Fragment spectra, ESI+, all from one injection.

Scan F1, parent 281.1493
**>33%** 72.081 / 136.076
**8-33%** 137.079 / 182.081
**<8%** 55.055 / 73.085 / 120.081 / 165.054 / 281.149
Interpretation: [M+H]+ of C14H20N2O4; a weak lead is Val-Tyr, CC(C)C(N)C(=O)NC(Cc1ccc(O)cc1)C(=O)O or something close to it. Class: Carboxylic acids and derivatives. Elutes at 38 s.
Possible structures for C14H20N2O4 [M+H]+ (probability): Val-Tyr, CC(C)C(N)C(=O)NC(Cc1ccc(O)cc1)C(=O)O (0.22); Tyrosyl-Valine, CC(C)C(NC(=O)C(N)Cc1ccc(O)cc1)C(=O)O (0.05); other (0.73)
Peak assignments: 55.055 C4H7+; 72.081 C4H10N+; 120.081 C8H10N+; 136.076 C8H10NO+; 165.054 C9H9O3+; 182.081 C9H12NO3+ (loss of C5H9NO); 281.149 C14H21N2O4+ precursor

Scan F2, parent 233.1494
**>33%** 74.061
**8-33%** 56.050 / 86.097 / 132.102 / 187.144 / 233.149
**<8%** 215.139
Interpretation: Ion C10H21N2O4+, likely [M+H]+ of C10H20N2O4; structure open. Class: Carboxylic acids and derivatives. Elutes at 39 s.
Possible structures for C10H20N2O4 [M+H]+ (probability): Threonylleucine, CC(C)CC(NC(=O)C(N)C(C)O)C(=O)O (0.30); Thr-Ile, CCC(C)C(NC(=O)C(N)C(C)O)C(=O)O (0.10); other (0.60)
Peak assignments: 56.050 C3H6N+; 74.061 C3H8NO+; 86.097 C5H12N+; 132.102 C6H14NO2+; 187.144 C9H19N2O2+ (loss of CH2O2); 215.139 C10H19N2O3+ (loss of H2O); 233.149 C10H21N2O4+ precursor

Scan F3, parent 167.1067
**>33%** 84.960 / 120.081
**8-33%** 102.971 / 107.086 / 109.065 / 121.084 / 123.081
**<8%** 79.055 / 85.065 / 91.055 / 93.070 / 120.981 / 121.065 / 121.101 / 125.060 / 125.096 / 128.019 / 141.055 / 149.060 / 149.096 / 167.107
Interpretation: Losses from the precursor: C2H4O2 to 107.086. Low-mass fragments fit 149.096 C10H13O+, 125.096 C8H13O+, 123.081 C8H11O+, 121.101 C9H13+, 121.065 C8H9O+, 120.081 C8H10N+, 109.065 C7H9O+, 107.086 C8H11+, 93.070 C7H9+, 85.065 C5H9O+. No formula scored well. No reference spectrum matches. Elutes at 45 s.

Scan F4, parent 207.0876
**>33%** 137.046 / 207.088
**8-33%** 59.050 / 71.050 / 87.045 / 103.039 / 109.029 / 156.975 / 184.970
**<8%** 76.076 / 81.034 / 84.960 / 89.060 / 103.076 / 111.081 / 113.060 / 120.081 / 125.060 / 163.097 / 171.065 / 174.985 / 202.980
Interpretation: Ion C9H11N4O2+, likely [M+H]+ of C9H10N4O2; structure open. Elutes at 35 s.
Possible structures for C9H10N4O2 [M+H]+ (probability): CC(=O)CCn1cnc2c(=O)[nH]cnc21 (in silico) (0.09); CC(=O)CCn1cnc2nc[nH]c(=O)c21 (in silico) (0.05); 9-(oxolan-2-yl)-1H-purin-6-one, O=c1[nH]cnc2c1ncn2C1CCCO1 (0.04); 9-[(Z)-4-hydroxybut-2-enyl]-1H-purin-6-one, O=c1[nH]cnc2c1ncn2CC=CCO (0.03); other (0.79)
Peak assignments: 59.050 C3H7O+; 71.050 C4H7O+; 81.034 C5H5O+; 87.045 C4H7O2+; 109.029 C6H5O2+ (loss of C3H6N4); 111.081 C7H11O+ (loss of C2N4O); 113.060 C6H9O2+ (loss of C3H2N4); 120.081 C8H10N+ (loss of CHN3O2); 125.060 C7H9O2+ (loss of C2H2N4); 137.046 C5H5N4O+ (loss of C4H6O); 207.088 C9H11N4O2+ precursor

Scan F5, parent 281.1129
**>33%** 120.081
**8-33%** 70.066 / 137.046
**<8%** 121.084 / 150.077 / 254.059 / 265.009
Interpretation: [M+H]+ of C13H16N2O5; a weak lead is H-phe-asp-oh, NC(Cc1ccccc1)C(=O)NC(CC(=O)O)C(=O)O or something close to it. Class: Carboxylic acids and derivatives. Elutes at 30 s.
Possible structures for C13H16N2O5 [M+H]+ (probability): H-phe-asp-oh, NC(Cc1ccccc1)C(=O)NC(CC(=O)O)C(=O)O (0.54); Asp-Phe, NC(CC(=O)O)C(=O)NC(Cc1ccccc1)C(=O)O (0.05); other (0.41)
Peak assignments: 70.066 C4H8N+; 120.081 C8H10N+

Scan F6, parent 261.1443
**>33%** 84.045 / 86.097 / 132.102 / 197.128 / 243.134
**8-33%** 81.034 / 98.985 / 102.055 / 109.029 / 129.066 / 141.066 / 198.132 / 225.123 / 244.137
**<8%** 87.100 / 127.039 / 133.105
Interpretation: [M+H]+ of C11H20N2O5; a weak lead is Glu-Leu, CC(C)CC(NC(=O)C(N)CCC(=O)O)C(=O)O or something close to it. Class: Carboxylic acids and derivatives. Elutes at 43 s.
Possible structures for C11H20N2O5 [M+H]+ (probability): Glu-Leu, CC(C)CC(NC(=O)C(N)CCC(=O)O)C(=O)O (0.41); other (0.59)
Peak assignments: 81.034 C5H5O+; 84.045 C4H6NO+; 86.097 C5H12N+; 102.055 C4H8NO2+; 109.029 C6H5O2+; 127.039 C6H7O3+; 129.066 C5H9N2O2+; 132.102 C6H14NO2+; 141.066 C6H9N2O2+; 197.128 C10H17N2O2+ (loss of CH2O2 + H2O); 225.123 C11H17N2O3+ (loss of 2 H2O); 243.134 C11H19N2O4+ (loss of H2O)

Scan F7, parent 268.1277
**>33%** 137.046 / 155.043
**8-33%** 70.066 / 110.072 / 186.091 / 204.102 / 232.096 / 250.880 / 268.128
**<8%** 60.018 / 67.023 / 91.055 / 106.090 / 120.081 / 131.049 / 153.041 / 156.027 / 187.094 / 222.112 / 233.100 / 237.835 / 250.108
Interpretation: Tentative composition C10H19N3NaO4+. Another ion of the same compound would help confirm this. Elutes at 36 s.
Peak assignments: 70.066 C4H8N+; 91.055 C7H7+; 110.072 C5H8N3+; 120.081 C8H10N+; 131.049 C9H7O+; 155.043 C4H8N2NaO3+; 156.027 C4H7NNaO4+; 268.128 C10H19N3NaO4+ precursor

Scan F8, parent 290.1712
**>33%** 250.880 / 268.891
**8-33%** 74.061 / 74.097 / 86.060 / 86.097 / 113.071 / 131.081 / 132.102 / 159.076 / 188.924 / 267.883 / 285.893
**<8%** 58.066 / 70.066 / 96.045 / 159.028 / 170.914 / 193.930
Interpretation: Ion C12H24N3O5+, likely [M+H]+ of C12H23N3O5; structure open. Some main peaks are unassigned, so the spectrum may be mixed. Elutes at 46 s.

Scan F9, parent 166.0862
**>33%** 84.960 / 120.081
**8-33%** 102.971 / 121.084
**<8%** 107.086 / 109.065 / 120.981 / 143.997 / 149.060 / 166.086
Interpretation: [M+H]+ of C9H11NO2, probably Phenylalanine, NC(Cc1ccccc1)C(=O)O. Some main peaks are unassigned, so the spectrum may be mixed. Elutes at 42 s.

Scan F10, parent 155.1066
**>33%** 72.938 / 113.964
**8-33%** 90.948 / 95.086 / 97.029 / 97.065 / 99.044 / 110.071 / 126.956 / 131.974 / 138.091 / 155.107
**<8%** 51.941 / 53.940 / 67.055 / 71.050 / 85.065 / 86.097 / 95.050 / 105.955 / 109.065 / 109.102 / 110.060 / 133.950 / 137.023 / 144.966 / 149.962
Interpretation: Ion C9H15O2+, likely [M+H]+ of C9H14O2; structure open. Some main peaks are unassigned, so the spectrum may be mixed. Elutes at 36 s.

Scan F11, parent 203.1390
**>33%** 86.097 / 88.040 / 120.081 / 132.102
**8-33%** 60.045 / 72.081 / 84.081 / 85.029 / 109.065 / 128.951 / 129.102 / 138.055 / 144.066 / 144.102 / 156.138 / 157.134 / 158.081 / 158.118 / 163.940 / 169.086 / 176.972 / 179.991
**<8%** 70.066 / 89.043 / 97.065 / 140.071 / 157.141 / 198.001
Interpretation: Ion C9H19N2O3+, likely [M+H]+ of C9H18N2O3; structure open. Class: Carboxylic acids and derivatives. Elutes at 33 s.
Peak assignments: 60.045 C2H6NO+; 70.066 C4H8N+; 72.081 C4H10N+; 84.081 C5H10N+; 85.029 C4H5O2+; 86.097 C5H12N+; 88.040 C3H6NO2+; 97.065 C6H9O+; 109.065 C7H9O+ (loss of C2H10N2O2); 120.081 C8H10N+ (loss of CH9NO3); 129.102 C6H13N2O+ (loss of C3H6O2); 132.102 C6H14NO2+ (loss of C3H5NO); 140.071 C7H10NO2+ (loss of C2H9NO); 144.066 C6H10NO3+ (loss of C3H9N); 144.102 C7H14NO2+ (loss of C2H5NO); 157.134 C8H17N2O+ (loss of CH2O2); 158.081 C7H12NO3+ (loss of C2H7N); 158.118 C8H16NO2+ (loss of CH3NO)

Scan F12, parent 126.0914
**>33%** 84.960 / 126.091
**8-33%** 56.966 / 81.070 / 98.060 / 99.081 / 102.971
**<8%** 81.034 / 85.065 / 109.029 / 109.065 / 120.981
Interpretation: Ion formula C7H12NO+; adduct and structure open. Possibly formed in the source. Some main peaks are unassigned, so the spectrum may be mixed. Elutes at 44 s.

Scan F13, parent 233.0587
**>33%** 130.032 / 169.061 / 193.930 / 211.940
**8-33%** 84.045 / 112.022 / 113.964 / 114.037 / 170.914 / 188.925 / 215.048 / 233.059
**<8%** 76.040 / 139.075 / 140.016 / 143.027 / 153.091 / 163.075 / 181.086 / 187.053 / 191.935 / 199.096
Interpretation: Tentative composition C8H13N2O4S+. Another ion of the same compound would help confirm this. Some main peaks are unassigned, so the spectrum may be mixed. Elutes at 49 s.

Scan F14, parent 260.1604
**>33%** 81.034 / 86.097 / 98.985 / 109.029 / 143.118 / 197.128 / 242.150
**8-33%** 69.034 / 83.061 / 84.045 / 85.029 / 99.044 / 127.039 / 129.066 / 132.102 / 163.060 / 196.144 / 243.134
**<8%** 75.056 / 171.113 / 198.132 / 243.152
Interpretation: Ion C11H22N3O4+, likely [M+H]+ of C11H21N3O4; structure open. Class: Carboxylic acids and derivatives. Elutes at 32 s.
Possible structures for C11H21N3O4 [M+H]+ (probability): Gln-Leu, CC(C)CC(NC(=O)C(N)CCC(N)=O)C(=O)O (0.15); other (0.85)
Peak assignments: 69.034 C4H5O+; 75.056 C2H7N2O+; 81.034 C5H5O+; 83.061 C4H7N2+; 84.045 C4H6NO+; 85.029 C4H5O2+; 86.097 C5H12N+; 99.044 C5H7O2+; 109.029 C6H5O2+; 127.039 C6H7O3+; 129.066 C5H9N2O2+; 132.102 C6H14NO2+; 143.118 C7H15N2O+; 171.113 C8H15N2O2+ (loss of C3H7NO2); 196.144 C10H18N3O+ (loss of CH2O2 + H2O); 197.128 C10H17N2O2+ (loss of CH5NO2); 242.150 C11H20N3O3+ (loss of H2O); 243.134 C11H19N2O4+ (loss of NH3)

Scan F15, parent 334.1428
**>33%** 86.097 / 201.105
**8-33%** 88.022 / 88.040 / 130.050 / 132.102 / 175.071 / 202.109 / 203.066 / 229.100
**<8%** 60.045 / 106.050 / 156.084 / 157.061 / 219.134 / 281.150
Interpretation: Tentative composition C13H24N3O5S+. Elutes at 47 s.
Peak assignments: 60.045 C2H6NO+; 86.097 C5H12N+; 88.022 C3H6NS+; 88.040 C3H6NO2+; 106.050 C3H8NO3+; 130.050 C5H8NO3+; 132.102 C6H14NO2+; 156.084 C8H14NS+; 157.061 C6H9N2O3+; 175.071 C6H11N2O4+; 201.105 C9H17N2OS+; 203.066 C7H11N2O5+; 219.134 C9H19N2O4+; 229.100 C10H17N2O2S+

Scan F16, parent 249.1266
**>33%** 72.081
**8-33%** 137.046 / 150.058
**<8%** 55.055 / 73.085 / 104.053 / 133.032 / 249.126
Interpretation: Likely CSCCC(NC(=O)C(N)C(C)C)C(=O)O or a close isomer (C10H20N2O3S, [M+H]+). Class: Carboxylic acids and derivatives. Elutes at 33 s.
Possible structures for C10H20N2O3S [M+H]+ (probability): CSCCC(NC(=O)C(N)C(C)C)C(=O)O (0.76); other (0.24)
Peak assignments: 55.055 C4H7+; 72.081 C4H10N+; 104.053 C4H10NS+; 133.032 C5H9O2S+; 150.058 C5H12NO2S+ (loss of C5H9NO); 249.126 C10H21N2O3S+ precursor

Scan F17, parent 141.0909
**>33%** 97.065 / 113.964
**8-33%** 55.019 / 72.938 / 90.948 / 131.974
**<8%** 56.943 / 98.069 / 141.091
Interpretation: Ion formula C8H13O2+; adduct and structure open. Some main peaks are unassigned, so the spectrum may be mixed. Elutes at 43 s.

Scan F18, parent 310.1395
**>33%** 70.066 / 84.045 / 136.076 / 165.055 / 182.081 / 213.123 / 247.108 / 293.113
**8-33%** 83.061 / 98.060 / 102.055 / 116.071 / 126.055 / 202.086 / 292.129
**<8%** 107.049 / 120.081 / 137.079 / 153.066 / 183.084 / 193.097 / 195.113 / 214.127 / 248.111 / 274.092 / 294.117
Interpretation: [M+H]+ of C14H19N3O5; a weak lead is Gln-Tyr, NC(=O)CCC(N)C(=O)NC(Cc1ccc(O)cc1)C(=O)O or something close to it. Class: Carboxylic acids and derivatives. Elutes at 28 s.
Possible structures for C14H19N3O5 [M+H]+ (probability): Gln-Tyr, NC(=O)CCC(N)C(=O)NC(Cc1ccc(O)cc1)C(=O)O (0.69); other (0.31)
Peak assignments: 70.066 C4H8N+; 83.061 C4H7N2+; 84.045 C4H6NO+; 98.060 C5H8NO+; 102.055 C4H8NO2+; 107.049 C7H7O+; 116.071 C5H10NO2+; 120.081 C8H10N+; 126.055 C6H8NO2+; 136.076 C8H10NO+; 153.066 C7H9N2O2+; 165.055 C9H9O3+; 182.081 C9H12NO3+; 193.097 C10H13N2O2+; 195.113 C10H15N2O2+; 202.086 C12H12NO2+; 213.123 C10H17N2O3+ (loss of C4H3NO2); 247.108 C13H15N2O3+ (loss of CH5NO2); 292.129 C14H18N3O4+ (loss of H2O); 293.113 C14H17N2O5+ (loss of NH3)

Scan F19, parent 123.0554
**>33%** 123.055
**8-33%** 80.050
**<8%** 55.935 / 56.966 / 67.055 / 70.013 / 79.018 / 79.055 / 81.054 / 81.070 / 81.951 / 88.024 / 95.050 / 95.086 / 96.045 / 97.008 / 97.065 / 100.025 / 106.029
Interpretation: [M+H]+ of C6H6N2O, probably Nicotinamide, NC(=O)c1cccnc1. Class: Pyridines and derivatives. Elutes at 49 s.
Possible structures for C6H6N2O [M+H]+ (probability): Nicotinamide, NC(=O)c1cccnc1 (0.86); other (0.14)
Peak assignments: 67.055 C5H7+ (loss of CN2O); 79.018 C5H3O+ (loss of CH4N2); 80.050 C5H6N+ (loss of HNCO); 96.045 C5H6NO+ (loss of HCN); 106.029 C6H4NO+ (loss of NH3); 123.055 C6H7N2O+ precursor

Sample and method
Species: Homo sapiens
MS platform: Q Exactive
Study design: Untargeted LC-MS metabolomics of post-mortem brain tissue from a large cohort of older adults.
This injection: material: brain tissue
Study: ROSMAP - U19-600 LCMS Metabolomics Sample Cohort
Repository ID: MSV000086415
